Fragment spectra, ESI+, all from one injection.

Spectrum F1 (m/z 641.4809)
strong (>30%): 133.0864 [C6H13O3+] 177.1120 [C8H17O4+] 641.4822 [precursor]
medium (5-30%): 89.0616 117.0923 [C6H13O2+] 183.2079 221.1354 271.2635 [C17H35O2+] 283.1713 [C19H23O2+] 315.2946 325.1987 327.1973 [C21H27O3+] 371.2175 459.2774 [C20H43O11+ loss of C13H26]
ID: C33H69O11+; most likely C33H68O11 as [M+H]+. No structure assigned. Observed at 6.8 min.
Structure candidates for C33H68O11 [M+H]+, most likely first: C13-Alcohol-10-ethoxylate, CCCCCCCCCCCCCOCCOCCOCCOCCOCCOCCOCCOCCOCCOCCO: 0.17; CC(C)CCCCCCCCCCOCCOCCOCCOCCOCCOCCOCCOCCOCCOCCO: 0.05; something else: 0.78

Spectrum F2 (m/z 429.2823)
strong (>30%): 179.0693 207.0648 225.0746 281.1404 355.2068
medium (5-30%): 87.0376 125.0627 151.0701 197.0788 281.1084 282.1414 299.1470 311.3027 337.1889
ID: Tentative composition C23H41O7+. This scan alone may not settle the call. Observed at 6.9 min.

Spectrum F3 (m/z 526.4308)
strong (>30%): 327.1920 509.4025 [C27H57O8+ loss of NH3] 510.4029 526.4302 [precursor]
medium (5-30%): 133.0870 177.1204 188.1068 [C12H14NO+] 211.1316 [C12H19O3+] 239.1349 239.1558 315.2991 465.3734 466.3840 467.2526
ID: Tentative composition C27H60NO8+. This scan alone may not settle the call. Observed at 6.9 min.

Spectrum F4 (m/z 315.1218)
strong (>30%): 149.0602 [C9H9O2+ (*CCOC(=O)c1ccccc1)]
medium (5-30%): 105.0330 [C7H5O+ benzoyl] 150.0647
ID: [M+H]+ of C18H18O5, probably Diethylene glycol dibenzoate, O=C(OCCOCCOC(=O)c1ccccc1)c1ccccc1. This scan alone may not settle the call. Observed at 6.6 min.
Structure candidates for C18H18O5 [M+H]+, most likely first: Diethylene glycol dibenzoate, O=C(OCCOCCOC(=O)c1ccccc1)c1ccccc1: 0.87; something else: 0.13

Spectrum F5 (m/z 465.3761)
strong (>30%): 133.0855 283.1727 [C12H27O7+ loss of C13H26] 465.3759 [precursor]
medium (5-30%): 89.0595 177.1100 183.2114 [C13H27+] 221.1395 271.2587 284.1711 315.2834
weak (<5%): 97.1013 [C7H13+] 117.0930 178.1157 239.1453
ID: Tentative composition C25H53O7+. This scan alone may not settle the call. Observed at 6.8 min.
Structure candidates for C25H52O7 [M+H]+, most likely first: CCCCCCCCCCCCCOCCOCCOCCOCCOCCOCCO: 0.21; CCCCCCCC(CCCCC)OCCOCCOCCOCCOCCOCCO: 0.08; CCCCCCCCC(CCCC)OCCOCCOCCOCCOCCOCCO: 0.07; CC(C)CCCCCCCCCCOCCOCCOCCOCCOCCOCCO: 0.04; something else: 0.60

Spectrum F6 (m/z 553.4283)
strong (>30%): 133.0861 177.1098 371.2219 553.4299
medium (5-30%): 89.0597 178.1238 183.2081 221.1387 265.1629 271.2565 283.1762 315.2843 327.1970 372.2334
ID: Tentative composition C29H61O9+. This scan alone may not settle the call. Observed at 6.7 min.

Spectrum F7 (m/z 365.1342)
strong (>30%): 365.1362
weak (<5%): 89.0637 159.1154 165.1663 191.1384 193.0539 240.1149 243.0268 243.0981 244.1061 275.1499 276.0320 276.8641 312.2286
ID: Tentative composition C20H22NaO5+. This ion alone may not settle the call. Observed at 6.5 min.

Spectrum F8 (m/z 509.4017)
strong (>30%): 133.0846 177.1111 327.2014 [C14H31O8+ loss of C13H26] 509.4019 [precursor]
medium (5-30%): 89.0607 113.1337 [C8H17+] 183.2103 [C13H27+] 221.1361 227.2393 [C15H31O+] 239.1430 271.2628 [C17H35O2+] 283.1736 [C12H27O7+] 315.2879 [C19H39O3+ loss of C8H18O5] 328.2080
ID: C27H57O8+; most likely C27H56O8 as [M+H]+. No structure assigned. Observed at 6.8 min.
Structure candidates for C27H56O8 [M+H]+, most likely first: CCCCCCCCCCCCCOCCOCCOCCOCCOCCOCCOCCO: 0.27; CC(C)CCCCCCCCCCOCCOCCOCCOCCOCCOCCOCCO: 0.11; something else: 0.62

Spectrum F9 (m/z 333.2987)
strong (>30%): 133.0880 151.0968 [C6H15O4+ loss of C13H26] 333.2978 [precursor]
medium (5-30%): 89.0592 99.1172 [C7H15+] 127.1510 134.0911 149.0570 152.0984 183.2118 [C13H27+ loss of C6H14O4]
weak (<5%): 85.1000 [C6H13+] 127.1396
ID: C19H41O4+; most likely C19H40O4 as [M+H]+. No structure assigned. This scan alone may not settle the call. Observed at 6.8 min.
Structure candidates for C19H40O4 [M+H]+, most likely first: 2-[2-(2-tridecoxyethoxy)ethoxy]ethanol, CCCCCCCCCCCCCOCCOCCOCCO: 0.28; something else: 0.72

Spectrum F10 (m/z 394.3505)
strong (>30%): 195.1223 [C8H19O5+ loss of C13H29N] 377.3250 [C21H45O5+ loss of NH3]
medium (5-30%): 89.0635 133.0882 134.0919 151.0955 [C6H15O4+] 163.0686 177.1152 183.1987 334.3069 378.2457 378.3006 378.3347 379.3477
ID: C21H48NO5+; most likely C21H44O5 as [M+NH4]+. No structure assigned. This scan alone may not settle the call. Observed at 6.9 min.
Structure candidates for C21H44O5 [M+NH4]+, most likely first: 2-[2-[2-(2-tridecoxyethoxy)ethoxy]ethoxy]ethanol, CCCCCCCCCCCCCOCCOCCOCCOCCO: 0.21; 2-[2-[2-[2-(11-methyldodecoxy)ethoxy]ethoxy]ethoxy]ethanol, CC(C)CCCCCCCCCCOCCOCCOCCOCCO: 0.09; CCCCCCCCCC(C)CCOCCOCCOCCOCCO (in silico): 0.03; something else: 0.67

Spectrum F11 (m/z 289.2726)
strong (>30%): 107.0702 [C4H11O3+ loss of C13H26]
medium (5-30%): 85.0805 85.1041 89.0644 108.0764 113.1003 113.1301 141.1493 183.2122 [C13H27+ loss of C4H10O3] 221.0730 224.0865 236.9895 289.2693
weak (<5%): 112.1325
ID: C17H37O3+; most likely C17H36O3 as [M+H]+. No structure assigned. This scan alone may not settle the call. Observed at 6.8 min.
Structure candidates for C17H36O3 [M+H]+, most likely first: 2-(2-tridecoxyethoxy)ethanol, CCCCCCCCCCCCCOCCOCCO: 0.10; something else: 0.90

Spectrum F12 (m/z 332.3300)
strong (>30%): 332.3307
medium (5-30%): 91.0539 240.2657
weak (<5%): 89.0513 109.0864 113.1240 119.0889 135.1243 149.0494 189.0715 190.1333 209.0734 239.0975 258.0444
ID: Tentative composition C23H42N+. Observed at 6.5 min.

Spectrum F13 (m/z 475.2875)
strong (>30%): 169.0125 [C7H5O5+] 187.0225 [C7H7O6+] 215.0177 [C8H7O7+] 271.0788
medium (5-30%): 141.0208 159.0280 [C6H7O5+] 197.0073 [C8H5O6+] 216.0205 243.0872 [C11H15O6+] 272.0850 299.1458 [C15H23O6+ loss of C9H20O3] 327.1406 345.1560 [C16H25O8+ loss of C8H18O] 401.2156 [C20H33O8+ loss of C4H10O]
ID: C24H43O9+; most likely C24H42O9 as [M+H]+. No structure assigned. Observed at 7.0 min.
Structure candidates for C24H42O9 [M+H]+, most likely first: CCCCOC(=O)CC(C(=O)OCCCC)C(C(=O)OCCCC)C(O)C(=O)OCCCC (in silico): 0.15; something else: 0.85

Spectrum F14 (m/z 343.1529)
strong (>30%): 163.0749 [C10H11O2+ loss of C10H12O3]
medium (5-30%): 105.0287 164.0745 184.0742
weak (<5%): 106.0391
ID: [M+H]+ of C20H22O5; a weak lead is Di(propylene glycol) dibenzoate, CC(COCC(C)OC(=O)c1ccccc1)OC(=O)c1ccccc1 or something close to it. This scan alone may not settle the call. Observed at 6.9 min.
Structure candidates for C20H22O5 [M+H]+, most likely first: Di(propylene glycol) dibenzoate, CC(COCC(C)OC(=O)c1ccccc1)OC(=O)c1ccccc1: 0.35; 2-(2-benzoyloxypropoxy)propyl benzoate, CC(COC(=O)c1ccccc1)OCC(C)OC(=O)c1ccccc1: 0.08; 3-(3-benzoyloxypropoxy)propyl benzoate, O=C(OCCCOCCCOC(=O)c1ccccc1)c1ccccc1: 0.05; something else: 0.52

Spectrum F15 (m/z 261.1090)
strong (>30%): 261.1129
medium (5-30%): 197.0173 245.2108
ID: Ion formula C13H18NaO4+; adduct and structure open. This ion alone may not settle the call. Observed at 6.9 min.

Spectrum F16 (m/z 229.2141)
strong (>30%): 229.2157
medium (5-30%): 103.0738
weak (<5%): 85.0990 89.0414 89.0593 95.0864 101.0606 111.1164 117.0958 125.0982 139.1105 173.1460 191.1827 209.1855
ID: C14H29O2+; most likely C14H28O2 as [M+H]+. No structure assigned. Observed at 7.0 min.

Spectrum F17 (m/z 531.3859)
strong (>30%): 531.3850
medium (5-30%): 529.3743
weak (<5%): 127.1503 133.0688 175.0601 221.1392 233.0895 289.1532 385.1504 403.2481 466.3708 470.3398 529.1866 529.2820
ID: Tentative composition C27H56NaO8+. This ion alone may not settle the call. Observed at 6.5 min.

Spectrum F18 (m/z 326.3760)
strong (>30%): 326.3757 [precursor]
weak (<5%): 125.0907 145.0698 186.2218 [C12H28N+ loss of C10H20] 187.2272 284.2608
ID: [M]+ of C22H48N; a weak lead is Didecyl-dimethylammonium, CCCCCCCCCC[N+](C)(C)CCCCCCCCCC or something close to it. Likely class: Organonitrogen compounds. Observed at 6.8 min.
Structure candidates for C22H48N [M]+, most likely first: Didecyl-dimethylammonium, CCCCCCCCCC[N+](C)(C)CCCCCCCCCC: 0.49; something else: 0.51

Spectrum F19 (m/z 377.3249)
strong (>30%): 133.0840 195.1224 [C8H19O5+ loss of C13H26] 377.3265 [precursor]
medium (5-30%): 89.0626 127.1496 [C9H19+] 149.0644 177.1122 183.2036
weak (<5%): 85.1033 107.0769 151.1009 196.1298 271.2238 375.2875
ID: C21H45O5+; most likely C21H44O5 as [M+H]+. No structure assigned. This scan alone may not settle the call. Observed at 6.7 min.
Structure candidates for C21H44O5 [M+H]+, most likely first: 2-[2-[2-(2-tridecoxyethoxy)ethoxy]ethoxy]ethanol, CCCCCCCCCCCCCOCCOCCOCCOCCO: 0.31; 1-[2-[2-[2-(2-hexoxyethoxy)ethoxy]ethoxy]ethoxy]heptane, CCCCCCCOCCOCCOCCOCCOCCCCCC: 0.06; 1-[2-[2-[2-(2-pentoxyethoxy)ethoxy]ethoxy]ethoxy]octane, CCCCCCCCOCCOCCOCCOCCOCCCCC: 0.05; 2-[2-[2-(2-tridecan-6-yloxyethoxy)ethoxy]ethoxy]ethanol, CCCCCCCC(CCCCC)OCCOCCOCCOCCO: 0.04; 2-[2-[2-(2-tridecan-7-yloxyethoxy)ethoxy]ethoxy]ethanol, CCCCCCC(CCCCCC)OCCOCCOCCOCCO: 0.04; something else: 0.50

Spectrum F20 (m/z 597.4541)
strong (>30%): 133.0848 [C6H13O3+] 177.1128 [C8H17O4+] 597.4532 [precursor]
medium (5-30%): 89.0620 127.1499 [C9H19+] 134.0915 221.1239 239.1515 [C10H23O6+] 265.1672 [C12H25O6+] 271.2642 [C17H35O2+] 283.1781 [C12H27O7+] 315.2841 353.2176 [C16H33O8+] 415.2507 [C18H39O10+ loss of C13H26]
ID: Tentative composition C31H65O10+. Likely class: Organooxygen compounds. Observed at 6.7 min.
Structure candidates for C31H64O10 [M+H]+, most likely first: CCCCCCCCCCCCCOCCOCCOCCOCCOCCOCCOCCOCCOCCO: 0.16; CCCCCCCC(CCCCC)OCCOCCOCCOCCOCCOCCOCCOCCOCCO: 0.11; something else: 0.73

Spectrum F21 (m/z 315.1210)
strong (>30%): 149.0600 [C9H9O2+ loss of C9H10O3]
medium (5-30%): 105.0355 149.0280 150.0604
weak (<5%): 149.0101
ID: C18H19O5+; most likely C18H18O5 as [M+H]+. No structure assigned. This scan alone may not settle the call. Observed at 7.0 min.
Structure candidates for C18H18O5 [M+H]+, most likely first: Diethylene glycol dibenzoate, O=C(OCCOCCOC(=O)c1ccccc1)c1ccccc1: 0.27; something else: 0.73

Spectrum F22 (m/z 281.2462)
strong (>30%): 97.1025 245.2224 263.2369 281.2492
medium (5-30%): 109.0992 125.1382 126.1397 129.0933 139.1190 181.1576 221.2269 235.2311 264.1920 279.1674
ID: Ion formula C18H33O2+; adduct and structure open. Much of the strong signal is not assigned to this ion. Observed at 6.8 min.

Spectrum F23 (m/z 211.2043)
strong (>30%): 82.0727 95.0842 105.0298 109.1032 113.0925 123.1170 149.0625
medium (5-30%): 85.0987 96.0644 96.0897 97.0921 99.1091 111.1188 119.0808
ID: Ion formula C14H27O+; adduct and structure open. This scan alone may not settle the call. Much of the strong signal is not assigned to this ion. Observed at 7.0 min.

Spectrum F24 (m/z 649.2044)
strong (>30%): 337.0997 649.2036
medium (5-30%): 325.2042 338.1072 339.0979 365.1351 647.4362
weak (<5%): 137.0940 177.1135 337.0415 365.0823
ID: Candidate ion formulas, none certain: C29H38NaO15+ (78% of fragment height). Observed at 7.0 min.

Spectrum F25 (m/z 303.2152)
strong (>30%): 145.0868 [C7H13O3+ loss of C9H18O2]
medium (5-30%): 89.0035 89.0231 [C3H5O3+] 90.0286 191.0662 201.1491 [C11H21O3+ loss of C5H10O2] 207.1470 214.9850 217.1945 285.1408 288.1608 301.2667
ID: Tentative composition C16H31O5+. This scan alone may not settle the call. Observed at 6.9 min.
Structure candidates for C16H30O5 [M+H]+, most likely first: dibutyl 2-butoxybutanedioate, CCCCOC(=O)CC(OCCCC)C(=O)OCCCC: 0.13; something else: 0.87

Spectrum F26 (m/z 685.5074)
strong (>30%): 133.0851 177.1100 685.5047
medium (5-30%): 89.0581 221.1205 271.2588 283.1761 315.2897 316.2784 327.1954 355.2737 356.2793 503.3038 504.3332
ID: Tentative composition C35H73O12+. This scan alone may not settle the call. Observed at 6.8 min.

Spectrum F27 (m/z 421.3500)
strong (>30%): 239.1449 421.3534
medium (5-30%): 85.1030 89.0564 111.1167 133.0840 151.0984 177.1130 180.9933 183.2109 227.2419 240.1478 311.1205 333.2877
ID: Ion formula C23H49O6+; adduct and structure open. This scan alone may not settle the call. Observed at 6.7 min.

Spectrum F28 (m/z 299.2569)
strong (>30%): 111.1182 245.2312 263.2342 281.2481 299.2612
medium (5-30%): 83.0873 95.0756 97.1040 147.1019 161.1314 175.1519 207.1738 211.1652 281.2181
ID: Tentative composition C18H35O3+. Observed at 6.8 min.

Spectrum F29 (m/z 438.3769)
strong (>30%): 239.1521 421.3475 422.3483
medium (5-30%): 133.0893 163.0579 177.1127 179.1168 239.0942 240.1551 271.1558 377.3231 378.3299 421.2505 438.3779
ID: Tentative composition C23H52NO6+. This scan alone may not settle the call. Observed at 6.9 min.

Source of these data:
Species: Homo sapiens
Instrument: maXis
Material: skin swab
Clinical group: deceased
Extract: 80% methanol
Method: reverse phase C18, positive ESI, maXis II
Treatment: decomposition of donor body outdoors
Title: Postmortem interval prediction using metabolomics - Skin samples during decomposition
